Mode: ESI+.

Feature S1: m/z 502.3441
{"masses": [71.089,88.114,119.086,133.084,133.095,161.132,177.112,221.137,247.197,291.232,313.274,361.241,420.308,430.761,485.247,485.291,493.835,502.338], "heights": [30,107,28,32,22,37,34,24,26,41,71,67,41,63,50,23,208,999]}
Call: Fragments with one fitting formula: 119.086 C9H11+. tR 61 s.

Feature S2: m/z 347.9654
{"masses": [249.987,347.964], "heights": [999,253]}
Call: Tentative formulas, best first: C14H7ClN3O2S2+ 0.29. Mass differences fit H3PO4 to 249.987. tR 25 s.

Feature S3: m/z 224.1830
{"masses": [59.052,73.067,117.092,131.107,141.141,149.025,175.135,182.134,189.150,207.106,207.158], "heights": [83,533,64,293,22,20,37,22,38,35,999], "annotation": ["","","C6H13O2+","C7H15O2+","","","","","","","C10H23O4+"]}
Call: Likely formula C10H22O4 ([M+NH4]+, ion C10H26NO4+). tR 29 s.
Possible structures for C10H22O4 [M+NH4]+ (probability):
  3-[3-(3-methoxypropoxy)propoxy]propan-1-ol, COCCCOCCCOCCCO, p=14%
  COCC(C)OCC(C)OCC(C)O, p=10%
  something else, p=76%

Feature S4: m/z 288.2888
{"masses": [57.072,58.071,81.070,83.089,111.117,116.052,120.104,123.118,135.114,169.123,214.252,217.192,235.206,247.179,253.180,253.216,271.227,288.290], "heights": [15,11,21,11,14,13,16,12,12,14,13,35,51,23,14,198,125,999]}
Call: Fragments with one fitting formula: 81.070 C6H9+. tR 39 s.

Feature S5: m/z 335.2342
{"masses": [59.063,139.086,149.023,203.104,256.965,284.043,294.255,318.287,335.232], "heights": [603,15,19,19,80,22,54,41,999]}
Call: Best ion formula, uncertain: C19H31N2O3+. Another ion of the same compound would help confirm this. tR 53 s.

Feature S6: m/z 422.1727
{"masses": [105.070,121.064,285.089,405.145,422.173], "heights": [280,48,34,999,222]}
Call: Tentative formulas, best first: C20H28N3O5S+ 0.43; C28H24NO3+ 0.21. Mass differences fit NH3 to 405.145. Fragments with one fitting formula: 105.070 C8H9+. tR 46 s.

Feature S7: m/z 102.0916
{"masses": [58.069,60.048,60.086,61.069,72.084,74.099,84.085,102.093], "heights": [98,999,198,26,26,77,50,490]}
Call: Best ion formula, uncertain: C5H12NO+. tR 67 s.

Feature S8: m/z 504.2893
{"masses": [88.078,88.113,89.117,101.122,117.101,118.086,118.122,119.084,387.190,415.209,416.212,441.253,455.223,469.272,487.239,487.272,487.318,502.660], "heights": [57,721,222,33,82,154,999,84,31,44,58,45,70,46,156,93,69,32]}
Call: Fragments with one fitting formula: 118.122 C6H16NO+, 118.086 C5H12NO2+, 88.113 C5H14N+. tR 33 s.

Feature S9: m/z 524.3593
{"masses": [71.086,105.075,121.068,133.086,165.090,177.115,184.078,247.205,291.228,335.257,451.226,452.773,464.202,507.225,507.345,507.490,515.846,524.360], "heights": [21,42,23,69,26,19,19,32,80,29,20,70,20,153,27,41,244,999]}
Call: Fragments with one fitting formula: 71.086 C5H11+. tR 62 s.

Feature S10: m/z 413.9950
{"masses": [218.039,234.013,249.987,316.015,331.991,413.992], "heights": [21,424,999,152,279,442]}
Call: Tentative formulas, best first: C17H12BrF3NO3+ 0.17. tR 23 s.

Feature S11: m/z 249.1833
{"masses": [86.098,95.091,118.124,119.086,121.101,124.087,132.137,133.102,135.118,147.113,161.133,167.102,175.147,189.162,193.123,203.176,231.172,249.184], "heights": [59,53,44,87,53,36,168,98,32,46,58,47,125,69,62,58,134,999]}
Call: Mass differences fit H2O to 231.172, C2H4O2 to 189.162. Fragments with one fitting formula: 119.086 C9H11+, 118.124 C6H16NO+, 86.098 C5H12N+. Commonly read as 86.098 (leucine or isoleucine immonium), though other structures fit. tR 42 s.

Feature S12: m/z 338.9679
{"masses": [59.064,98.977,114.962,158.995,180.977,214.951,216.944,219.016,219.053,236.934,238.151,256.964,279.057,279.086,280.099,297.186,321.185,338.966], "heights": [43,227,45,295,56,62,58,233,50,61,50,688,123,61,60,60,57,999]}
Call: Reads as inorganic or metal-containing ion. tR 7 s.

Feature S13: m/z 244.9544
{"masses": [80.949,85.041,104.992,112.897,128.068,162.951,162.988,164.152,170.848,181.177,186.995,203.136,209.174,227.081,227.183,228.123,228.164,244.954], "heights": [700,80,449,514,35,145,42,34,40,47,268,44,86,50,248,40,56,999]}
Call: Reads as inorganic or metal-containing ion. tR 22 s.

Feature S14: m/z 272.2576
{"masses": [57.073,69.075,88.114,100.076,102.124,121.102,135.116,149.130,163.148,219.211,237.187,237.221,254.250,255.124,255.157,255.187,255.230,272.258], "heights": [17,11,10,124,10,17,11,16,17,33,18,51,57,18,22,18,159,999], "annotation": ["","","","C5H10NO+","","C9H13+","C10H15+","","","C16H27+","","C16H29O+","","","","","C16H31O2+","C16H34NO2+ precursor"]}
Call: Likely formula C16H33NO2 ([M+H]+, ion C16H34NO2+). tR 52 s.

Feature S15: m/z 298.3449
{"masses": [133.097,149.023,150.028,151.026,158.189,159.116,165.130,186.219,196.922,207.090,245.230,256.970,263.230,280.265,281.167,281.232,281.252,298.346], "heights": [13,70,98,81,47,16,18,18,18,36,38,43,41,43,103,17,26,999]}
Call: No confident match or formula. tR 68 s.

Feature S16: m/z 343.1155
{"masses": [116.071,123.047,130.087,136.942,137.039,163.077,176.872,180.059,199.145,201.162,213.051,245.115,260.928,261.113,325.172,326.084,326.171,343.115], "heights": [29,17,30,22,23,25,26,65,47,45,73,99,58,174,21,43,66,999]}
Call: Fragments with one fitting formula: 130.087 C6H12NO2+, 116.071 C5H10NO2+. tR 27 s.

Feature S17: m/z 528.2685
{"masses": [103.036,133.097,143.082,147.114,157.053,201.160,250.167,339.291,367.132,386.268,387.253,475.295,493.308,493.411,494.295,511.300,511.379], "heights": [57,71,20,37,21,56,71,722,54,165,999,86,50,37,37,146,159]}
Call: Mass differences fit C2H8NO4P to 387.253. Fragments with one fitting formula: 133.097 C5H13N2O2+. tR 69 s.

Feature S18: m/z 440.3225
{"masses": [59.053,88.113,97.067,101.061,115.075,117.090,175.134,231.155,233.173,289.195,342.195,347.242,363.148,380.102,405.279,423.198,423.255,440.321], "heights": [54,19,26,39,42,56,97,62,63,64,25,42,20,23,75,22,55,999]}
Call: Fragments with one fitting formula: 101.061 C5H9O2+, 88.113 C5H14N+. tR 30 s.

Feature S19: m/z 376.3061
{"masses": [100.112,107.086,109.102,121.101,133.086,135.117,149.129,151.097,153.126,191.179,209.189,253.218,256.963,341.207,341.269,341.307,359.217,376.304], "heights": [110,50,43,59,57,312,39,265,53,382,60,49,115,56,232,42,67,999], "annotation": ["","C8H11+","C8H13+","C9H13+","","C10H15+","","C6H15O4+","C10H17O+","C14H23+","","","","","C20H37O4+","","","C20H42NO5+ precursor"]}
Call: Best ion formula, uncertain: C20H42NO5+. tR 51 s.

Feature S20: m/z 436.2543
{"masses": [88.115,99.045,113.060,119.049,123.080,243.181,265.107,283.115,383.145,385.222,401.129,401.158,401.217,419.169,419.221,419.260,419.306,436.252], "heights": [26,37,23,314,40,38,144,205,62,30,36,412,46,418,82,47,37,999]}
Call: Mass differences fit H2O + NH3 to 401.217. Fragments with one fitting formula: 99.045 C5H7O2+. tR 30 s.

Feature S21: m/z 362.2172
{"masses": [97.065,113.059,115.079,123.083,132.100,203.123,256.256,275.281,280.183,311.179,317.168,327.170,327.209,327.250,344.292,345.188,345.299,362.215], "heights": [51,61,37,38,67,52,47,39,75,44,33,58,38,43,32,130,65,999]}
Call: Best ion formula, uncertain: C17H32NO7+. The call may need more than this one scan. tR 30 s.

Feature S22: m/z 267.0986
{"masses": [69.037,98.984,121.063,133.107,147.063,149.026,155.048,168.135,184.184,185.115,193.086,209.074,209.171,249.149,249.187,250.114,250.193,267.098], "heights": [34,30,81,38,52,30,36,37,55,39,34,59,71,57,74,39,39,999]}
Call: No confident match or formula. tR 27 s.

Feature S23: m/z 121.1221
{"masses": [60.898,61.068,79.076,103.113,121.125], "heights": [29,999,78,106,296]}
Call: Best ion formula, uncertain: C6H17O2+. Some main peaks are unassigned, so the spectrum may be mixed. tR 75 s.

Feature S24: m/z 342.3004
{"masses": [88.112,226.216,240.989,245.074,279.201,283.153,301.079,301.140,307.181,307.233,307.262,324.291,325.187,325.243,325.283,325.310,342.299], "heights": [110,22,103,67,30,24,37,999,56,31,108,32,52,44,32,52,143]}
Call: Best ion formula, uncertain: C20H40NO3+. Some main peaks are unassigned, so the spectrum may be mixed. tR 60 s.

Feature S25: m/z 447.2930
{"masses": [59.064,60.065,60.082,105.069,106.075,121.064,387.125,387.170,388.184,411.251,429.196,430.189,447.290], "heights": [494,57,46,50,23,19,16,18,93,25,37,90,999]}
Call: Composition C21H44NaO8+; not identified further. Another ion of the same compound would help confirm this. tR 31 s.

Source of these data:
Sample origin: Homo sapiens
Sample metadata: material: cultured cells; strain: GSC 8-11; genotype: scrambled shRNA control
Project: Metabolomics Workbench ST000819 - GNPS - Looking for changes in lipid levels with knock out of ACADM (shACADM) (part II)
